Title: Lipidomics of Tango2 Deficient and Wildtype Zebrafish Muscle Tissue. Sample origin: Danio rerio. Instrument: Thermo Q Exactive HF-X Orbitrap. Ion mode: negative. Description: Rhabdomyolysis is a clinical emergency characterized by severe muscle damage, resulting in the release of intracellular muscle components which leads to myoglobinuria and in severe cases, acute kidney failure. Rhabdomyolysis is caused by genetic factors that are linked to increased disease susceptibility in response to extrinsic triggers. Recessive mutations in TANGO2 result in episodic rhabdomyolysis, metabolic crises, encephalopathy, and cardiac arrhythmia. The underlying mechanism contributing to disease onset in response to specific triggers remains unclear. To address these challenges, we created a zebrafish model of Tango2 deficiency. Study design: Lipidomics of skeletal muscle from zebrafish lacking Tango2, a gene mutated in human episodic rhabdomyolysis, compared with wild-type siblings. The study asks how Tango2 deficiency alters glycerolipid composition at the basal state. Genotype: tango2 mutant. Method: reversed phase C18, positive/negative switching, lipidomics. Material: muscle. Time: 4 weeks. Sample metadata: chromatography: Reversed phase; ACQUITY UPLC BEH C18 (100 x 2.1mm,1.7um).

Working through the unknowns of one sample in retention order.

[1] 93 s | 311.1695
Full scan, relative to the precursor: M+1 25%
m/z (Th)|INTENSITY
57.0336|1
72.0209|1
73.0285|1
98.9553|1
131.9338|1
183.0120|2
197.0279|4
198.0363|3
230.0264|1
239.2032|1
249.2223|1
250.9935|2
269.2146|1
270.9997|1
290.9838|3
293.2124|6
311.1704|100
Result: Likely formula C17H28O3S ([M-H]-, ion C17H27O3S-).

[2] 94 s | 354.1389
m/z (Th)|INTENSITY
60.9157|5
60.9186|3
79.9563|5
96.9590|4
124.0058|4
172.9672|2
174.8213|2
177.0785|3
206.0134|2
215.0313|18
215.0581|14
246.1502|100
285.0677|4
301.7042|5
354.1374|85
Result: Formula candidates: C17H24NO5S- (30% of fragment height); C19H21N3O2P- (35% of fragment height). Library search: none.

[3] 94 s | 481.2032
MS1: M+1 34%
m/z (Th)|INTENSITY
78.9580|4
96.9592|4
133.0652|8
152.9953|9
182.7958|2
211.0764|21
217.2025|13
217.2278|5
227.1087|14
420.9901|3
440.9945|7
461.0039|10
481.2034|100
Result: Tentatively bis[4-[2-(4-hydroxyphenyl)propan-2-yl]phenyl] carbonate, CC(C)(c1ccc(O)cc1)c1ccc(OC(=O)Oc2ccc(C(C)(C)c3ccc(O)cc3)cc2)cc1 (C31H30O5, [M-H]-).

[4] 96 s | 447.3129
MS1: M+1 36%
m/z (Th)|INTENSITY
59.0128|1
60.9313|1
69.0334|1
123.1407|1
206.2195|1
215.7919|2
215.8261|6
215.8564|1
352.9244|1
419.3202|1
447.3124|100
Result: Tentative composition C27H43O5-. A better scan would help confirm this.

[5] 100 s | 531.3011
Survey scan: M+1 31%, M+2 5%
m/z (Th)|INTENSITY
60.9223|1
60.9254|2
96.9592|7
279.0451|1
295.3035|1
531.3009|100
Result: Tentative composition C27H47O8S-.

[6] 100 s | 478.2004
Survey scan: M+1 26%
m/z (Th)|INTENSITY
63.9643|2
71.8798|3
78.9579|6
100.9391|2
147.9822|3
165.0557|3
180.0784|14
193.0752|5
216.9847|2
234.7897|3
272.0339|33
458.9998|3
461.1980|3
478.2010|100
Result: Tentative composition C24H33NO7P-.
Fragment ions: 165.0557 C9H9O3- | 193.0752 C10H11NO3-• | 272.0339 C10H11NO6P- | 478.2010 precursor

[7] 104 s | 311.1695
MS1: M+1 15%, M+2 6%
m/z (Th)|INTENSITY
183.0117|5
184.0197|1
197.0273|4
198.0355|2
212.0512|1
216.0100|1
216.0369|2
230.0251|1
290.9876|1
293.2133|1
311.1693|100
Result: Ion formula C17H27O3S-; adduct and structure open. A better scan would help confirm this.

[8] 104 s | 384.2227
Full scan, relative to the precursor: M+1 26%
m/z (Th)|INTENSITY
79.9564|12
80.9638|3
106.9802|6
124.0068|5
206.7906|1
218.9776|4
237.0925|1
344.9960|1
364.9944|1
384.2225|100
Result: Tentative composition C20H34NO4S-.

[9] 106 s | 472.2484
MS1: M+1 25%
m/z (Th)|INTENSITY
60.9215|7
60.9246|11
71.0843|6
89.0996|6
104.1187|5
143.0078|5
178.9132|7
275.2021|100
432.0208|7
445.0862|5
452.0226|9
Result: Tentatively the lipid LPE 18:4 (C23H40NO7P, [M-H]-). A better scan would help confirm this.
Fragment ions: 275.2021 C18H27O2-

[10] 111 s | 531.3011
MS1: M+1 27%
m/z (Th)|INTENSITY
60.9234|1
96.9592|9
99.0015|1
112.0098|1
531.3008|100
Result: Tentative composition C27H47O8S-.

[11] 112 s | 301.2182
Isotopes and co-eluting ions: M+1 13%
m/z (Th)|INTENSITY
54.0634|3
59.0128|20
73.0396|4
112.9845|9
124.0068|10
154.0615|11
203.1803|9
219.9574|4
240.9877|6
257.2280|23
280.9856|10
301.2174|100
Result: Ion formula C20H29O2-; adduct and structure open. May be an in-source fragment.

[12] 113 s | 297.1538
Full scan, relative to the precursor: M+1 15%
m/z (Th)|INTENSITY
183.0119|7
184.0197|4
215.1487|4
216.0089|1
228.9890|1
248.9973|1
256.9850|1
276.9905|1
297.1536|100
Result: Ion formula C16H25O3S-; adduct and structure open. A better scan would help confirm this.

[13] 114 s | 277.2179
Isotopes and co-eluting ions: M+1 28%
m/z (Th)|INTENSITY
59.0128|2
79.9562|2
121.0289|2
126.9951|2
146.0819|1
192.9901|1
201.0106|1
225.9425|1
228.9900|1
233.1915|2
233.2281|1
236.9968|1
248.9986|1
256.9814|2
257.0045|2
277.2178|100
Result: Tentative composition C18H29O2-. May be an in-source fragment.

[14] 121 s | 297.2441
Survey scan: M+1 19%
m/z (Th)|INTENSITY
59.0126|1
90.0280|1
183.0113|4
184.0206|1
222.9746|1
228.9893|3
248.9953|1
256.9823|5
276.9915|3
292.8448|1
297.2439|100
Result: Tentative composition C18H33O3-. A better scan would help confirm this.

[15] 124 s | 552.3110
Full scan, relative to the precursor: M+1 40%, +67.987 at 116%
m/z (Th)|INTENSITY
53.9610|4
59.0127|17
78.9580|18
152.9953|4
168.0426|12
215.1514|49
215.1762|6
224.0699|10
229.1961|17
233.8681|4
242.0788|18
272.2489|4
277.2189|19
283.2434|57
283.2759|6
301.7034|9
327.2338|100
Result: Tentative composition C29H47NO7P-. This ion alone may not settle the call.
Fragment ions: 168.0426 C8H8O4-• | 224.0699 C7H15NO5P- | 277.2189 C18H29O2- | 283.2434 C21H31- | 327.2338 C22H31O2-

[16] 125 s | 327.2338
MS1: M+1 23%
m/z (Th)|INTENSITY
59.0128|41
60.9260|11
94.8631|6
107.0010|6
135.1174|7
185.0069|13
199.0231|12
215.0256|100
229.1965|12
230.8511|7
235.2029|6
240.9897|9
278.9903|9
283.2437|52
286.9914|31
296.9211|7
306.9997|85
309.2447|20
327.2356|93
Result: Ion formula C22H31O2-; adduct and structure open. May be an in-source fragment.

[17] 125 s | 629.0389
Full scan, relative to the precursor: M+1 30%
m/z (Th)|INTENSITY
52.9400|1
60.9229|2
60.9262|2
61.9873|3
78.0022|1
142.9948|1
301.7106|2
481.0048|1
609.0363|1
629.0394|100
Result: Likely inorganic or metal-containing ion.

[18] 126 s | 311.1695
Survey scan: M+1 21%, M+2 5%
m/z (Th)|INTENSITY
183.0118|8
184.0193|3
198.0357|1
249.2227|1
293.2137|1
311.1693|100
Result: Ion formula C17H27O3S-; adduct and structure open. A better scan would help confirm this.

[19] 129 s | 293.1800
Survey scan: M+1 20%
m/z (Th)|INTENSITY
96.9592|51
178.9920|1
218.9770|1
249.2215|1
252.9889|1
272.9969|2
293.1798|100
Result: Likely formula C14H30O4S ([M-H]-, ion C14H29O4S-).

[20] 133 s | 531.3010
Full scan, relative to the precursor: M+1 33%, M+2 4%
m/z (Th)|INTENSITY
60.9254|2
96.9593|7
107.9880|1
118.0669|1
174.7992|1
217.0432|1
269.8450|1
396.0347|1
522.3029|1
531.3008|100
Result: Tentative composition C27H47O8S-.

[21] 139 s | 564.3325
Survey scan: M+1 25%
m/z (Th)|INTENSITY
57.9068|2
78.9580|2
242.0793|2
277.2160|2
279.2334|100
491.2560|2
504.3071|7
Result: Likely formula C26H50NO7P ([M+HCOO]-, ion C27H51NO9P-).
Fragment ions: 279.2334 C18H31O2-

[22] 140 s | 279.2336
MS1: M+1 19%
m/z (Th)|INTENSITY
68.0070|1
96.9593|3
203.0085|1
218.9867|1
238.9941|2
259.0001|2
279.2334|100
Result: Tentative composition C18H31O2-.
